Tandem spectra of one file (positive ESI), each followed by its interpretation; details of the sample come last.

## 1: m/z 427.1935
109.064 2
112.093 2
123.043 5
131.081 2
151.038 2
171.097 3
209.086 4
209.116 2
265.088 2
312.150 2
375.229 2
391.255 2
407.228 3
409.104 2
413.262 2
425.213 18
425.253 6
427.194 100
The ion is C19H32NaO9+. This ion alone may not settle the call. tR 3.7 min.

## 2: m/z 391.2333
83.085 13 C6H11+
125.095 4
129.090 4
157.085 7 C8H13O3+
171.100 5
189.112 6 C9H17O4+
203.129 12
213.110 9
217.142 16
227.127 7 C12H19O4+
231.124 14
245.138 22 C12H21O5+
262.124 5
355.212 19 C19H31O6+ (2 H2O lost)
373.221 100 C19H33O7+ (H2O lost)
374.226 14
375.227 3
389.191 11
Best ion formula, uncertain: C19H35O8+. tR 3.8 min.

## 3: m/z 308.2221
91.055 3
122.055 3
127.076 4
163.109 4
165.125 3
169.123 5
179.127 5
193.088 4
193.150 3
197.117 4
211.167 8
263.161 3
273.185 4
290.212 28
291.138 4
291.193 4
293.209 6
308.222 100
The ion is C18H30NO3+. tR 3.6 min.

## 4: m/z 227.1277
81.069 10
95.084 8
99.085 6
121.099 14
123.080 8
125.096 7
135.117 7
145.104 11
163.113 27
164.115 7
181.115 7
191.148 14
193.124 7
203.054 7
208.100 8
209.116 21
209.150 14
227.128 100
The ion is C12H19O4+. tR 3.5 min.

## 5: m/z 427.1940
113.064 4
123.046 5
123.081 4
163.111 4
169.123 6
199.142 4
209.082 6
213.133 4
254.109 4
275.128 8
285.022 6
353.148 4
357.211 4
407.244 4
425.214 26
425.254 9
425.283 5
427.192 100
Best ion formula, uncertain: C19H32NaO9+. This ion alone may not settle the call. tR 3.7 min.

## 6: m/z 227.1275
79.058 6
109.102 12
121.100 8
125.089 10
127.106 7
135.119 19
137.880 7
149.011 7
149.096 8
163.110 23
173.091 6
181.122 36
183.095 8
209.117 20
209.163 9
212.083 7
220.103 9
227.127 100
The ion is C12H19O4+. tR 3.5 min.

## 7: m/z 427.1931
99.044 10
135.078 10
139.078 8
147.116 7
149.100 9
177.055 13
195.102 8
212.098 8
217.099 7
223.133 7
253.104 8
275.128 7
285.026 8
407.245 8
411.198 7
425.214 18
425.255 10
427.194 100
Best ion formula, uncertain: C19H32NaO9+. This ion alone may not settle the call. tR 3.7 min.

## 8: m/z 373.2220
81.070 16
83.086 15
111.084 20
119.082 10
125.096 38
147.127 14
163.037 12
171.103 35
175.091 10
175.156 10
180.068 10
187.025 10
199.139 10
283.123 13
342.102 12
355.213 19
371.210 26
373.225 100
Small ions: 125.096 C8H13O+, 83.086 C6H11+, 81.070 C6H9+. No formula scored well. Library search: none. tR 3.8 min.

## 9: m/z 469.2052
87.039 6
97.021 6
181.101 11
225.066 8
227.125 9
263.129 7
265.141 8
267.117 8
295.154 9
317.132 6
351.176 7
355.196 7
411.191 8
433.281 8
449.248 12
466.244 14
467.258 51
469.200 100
No formula scored well. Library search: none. tR 3.6 min.

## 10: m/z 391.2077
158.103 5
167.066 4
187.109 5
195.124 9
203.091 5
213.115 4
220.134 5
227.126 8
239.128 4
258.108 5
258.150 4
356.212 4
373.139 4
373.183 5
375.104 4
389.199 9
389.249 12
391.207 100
Best ion formula, uncertain: C20H32NaO6+. A better scan would help confirm this. tR 3.5 min.

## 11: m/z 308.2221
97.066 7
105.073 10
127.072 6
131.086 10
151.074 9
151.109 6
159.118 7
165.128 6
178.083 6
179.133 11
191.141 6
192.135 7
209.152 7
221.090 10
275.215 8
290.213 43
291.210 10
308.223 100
Best ion formula, uncertain: C18H30NO3+. tR 3.6 min.

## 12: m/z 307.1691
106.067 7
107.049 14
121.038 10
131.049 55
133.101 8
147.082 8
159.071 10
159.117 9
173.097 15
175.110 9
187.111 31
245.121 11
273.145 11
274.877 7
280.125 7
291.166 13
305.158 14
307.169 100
Best ion formula, uncertain: C21H23O2+. A better scan would help confirm this. tR 3.5 min.

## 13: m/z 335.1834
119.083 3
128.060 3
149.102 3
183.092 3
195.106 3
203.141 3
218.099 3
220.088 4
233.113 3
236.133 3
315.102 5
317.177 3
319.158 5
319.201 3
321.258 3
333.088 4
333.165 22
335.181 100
Best ion formula, uncertain: C17H28NaO5+. tR 3.6 min.

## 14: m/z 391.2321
83.087 6
111.080 6 C7H11O+
125.095 9 C8H13O+
157.087 4
171.100 5
175.097 10 C8H15O4+
189.111 11 C9H17O4+
203.129 19
213.111 13 C11H17O4+
217.143 29 C11H21O4+
227.128 13 C12H19O4+
231.123 25 C11H19O5+
245.138 24 C12H21O5+
262.117 6
355.211 36 C19H31O6+ (2 H2O lost)
373.223 100 C19H33O7+ (H2O lost)
374.226 16
389.194 12
Best ion formula, uncertain: C19H35O8+. tR 3.8 min.

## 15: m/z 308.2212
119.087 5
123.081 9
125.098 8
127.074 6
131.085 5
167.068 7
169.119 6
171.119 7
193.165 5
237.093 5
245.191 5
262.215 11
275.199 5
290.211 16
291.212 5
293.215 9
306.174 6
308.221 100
Best ion formula, uncertain: C18H30NO3+. tR 3.6 min.

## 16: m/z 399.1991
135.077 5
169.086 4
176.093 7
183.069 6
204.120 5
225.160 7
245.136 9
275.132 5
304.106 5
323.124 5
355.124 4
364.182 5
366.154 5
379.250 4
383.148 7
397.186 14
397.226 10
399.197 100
Small ions: 169.086 C9H13O3+. No formula scored well. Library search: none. tR 3.5 min.

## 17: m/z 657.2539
149.060 7 C9H9O2+
181.049 100 C9H9O4+
182.052 11
183.056 4
184.073 10
199.059 9 C9H11O5+
241.070 3
325.090 3
343.101 21 C15H19O9+
344.103 4
654.332 11
655.338 6
Likely formula C34H40O13 ([M+H]+, ion C34H41O13+). Estimated probability 0.78. tR 3.6 min.
Chance of each structure for C34H40O13 [M+H]+: 12% COc1cc(C(=O)OCC2OC(OC(CCc3ccc(O)cc3)CC(=O)CCc3ccc(O)cc3)C(O)C(O)C2O)cc(OC)c1O (in silico); 88% not listed

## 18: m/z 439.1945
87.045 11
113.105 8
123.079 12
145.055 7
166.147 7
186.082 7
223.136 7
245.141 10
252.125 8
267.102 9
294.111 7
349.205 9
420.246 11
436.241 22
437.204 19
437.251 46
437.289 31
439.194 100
Small ions: 87.045 C4H7O2+. No formula scored well. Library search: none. tR 3.7 min.

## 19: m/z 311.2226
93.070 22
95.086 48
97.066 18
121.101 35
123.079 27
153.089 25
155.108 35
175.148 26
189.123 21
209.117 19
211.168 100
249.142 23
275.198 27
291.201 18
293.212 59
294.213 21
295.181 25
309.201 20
Best ion formula, uncertain: C18H31O4+. tR 3.6 min.

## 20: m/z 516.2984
123.080 9 C8H11O+
125.093 15
126.023 36
145.100 17 C11H13+
215.179 10 C16H23+
227.154 12
277.174 9
319.242 16 C24H31+
337.252 21 C24H33O+
344.176 9
403.157 11
429.182 10
453.240 16
462.266 100 C26H40NO4S+ (3 H2O lost)
463.271 33
480.277 24 C26H42NO5S+ (2 H2O lost)
500.266 9 C25H42NO7S+ (CH4 lost)
513.250 36
Likely formula C26H45NO7S ([M+H]+, ion C26H46NO7S+). Class: Steroids and steroid derivatives. Estimated probability 0.79. tR 3.8 min.
Chance of each structure for C26H45NO7S [M+H]+: 21% taurohyocholic acid, CC(CCC(=O)NCCS(=O)(=O)O)C1CCC2C3C(O)C(O)C4CC(O)CCC4(C)C3CCC12C; 5% CC(CCC(=O)NCCS(=O)(=O)O)C1CCC2C3(O)CCC4CC(O)CCC4(C)C3CC(O)C12C; 74% not listed

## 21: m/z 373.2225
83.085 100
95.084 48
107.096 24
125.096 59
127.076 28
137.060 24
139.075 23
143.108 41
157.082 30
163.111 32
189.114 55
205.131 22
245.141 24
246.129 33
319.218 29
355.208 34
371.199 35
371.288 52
Small ions: 125.096 C8H13O+, 83.085 C6H11+. No formula scored well. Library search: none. tR 3.7 min.

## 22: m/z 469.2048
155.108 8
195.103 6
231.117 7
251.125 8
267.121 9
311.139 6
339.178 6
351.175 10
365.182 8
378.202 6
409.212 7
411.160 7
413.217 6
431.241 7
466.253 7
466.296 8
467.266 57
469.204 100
No formula scored well. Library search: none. tR 3.7 min.

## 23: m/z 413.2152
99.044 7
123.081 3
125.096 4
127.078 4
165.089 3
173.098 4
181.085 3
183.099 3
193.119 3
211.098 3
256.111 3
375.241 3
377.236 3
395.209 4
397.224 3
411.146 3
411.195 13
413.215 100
Best ion formula, uncertain: C21H33O8+. A better scan would help confirm this. tR 3.7 min.

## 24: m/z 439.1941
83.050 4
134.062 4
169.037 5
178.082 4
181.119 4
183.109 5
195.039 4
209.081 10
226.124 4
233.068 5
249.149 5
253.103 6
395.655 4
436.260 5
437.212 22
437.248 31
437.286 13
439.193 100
Small ions: 83.050 C5H7O+. No formula scored well. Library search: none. tR 3.7 min.

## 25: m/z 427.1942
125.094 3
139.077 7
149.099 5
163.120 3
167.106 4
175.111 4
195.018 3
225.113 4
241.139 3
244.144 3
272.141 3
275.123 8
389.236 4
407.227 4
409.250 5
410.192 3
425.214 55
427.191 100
The ion is C19H32NaO9+. This ion alone may not settle the call. tR 3.7 min.
